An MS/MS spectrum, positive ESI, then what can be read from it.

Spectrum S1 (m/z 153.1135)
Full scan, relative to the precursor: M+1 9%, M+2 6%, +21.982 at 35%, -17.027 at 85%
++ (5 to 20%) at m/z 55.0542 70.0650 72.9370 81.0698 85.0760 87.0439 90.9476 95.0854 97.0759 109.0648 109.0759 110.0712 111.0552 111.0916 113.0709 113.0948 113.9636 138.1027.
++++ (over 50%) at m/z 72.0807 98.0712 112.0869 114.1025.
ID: Tentative composition C7H13N4+. (p = 0.72). tR 566 s. Collision energy 35.
Peak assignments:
  55.0542 C4H7+ loss of C3H6N4
  70.0650 C4H8N+ loss of C3H5N3
  72.0807 C4H10N+ loss of C3H3N3
  85.0760 C4H9N2+ loss of C3H4N2
  97.0759 C5H9N2+ loss of C2H4N2
  98.0712 C4H8N3+ loss of C3H5N
  109.0759 C6H9N2+ loss of CH4N2
  110.0712 C5H8N3+ loss of C2H5N
  111.0916 C6H11N2+ loss of CH2N2
  112.0869 C5H10N3+ loss of C2H3N
  114.1025 C5H12N3+ loss of C2HN

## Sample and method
Organism: Homo sapiens
Acquired on: Thermo Orbitrap Fusion Lumos Tribrid
Run details: method: reversed-phase positive mode; clinical group: leukemia; material: pre-infusion CD19 CAR-T cells; outcome: Short term responders; sample source: CAR-T cells
Title: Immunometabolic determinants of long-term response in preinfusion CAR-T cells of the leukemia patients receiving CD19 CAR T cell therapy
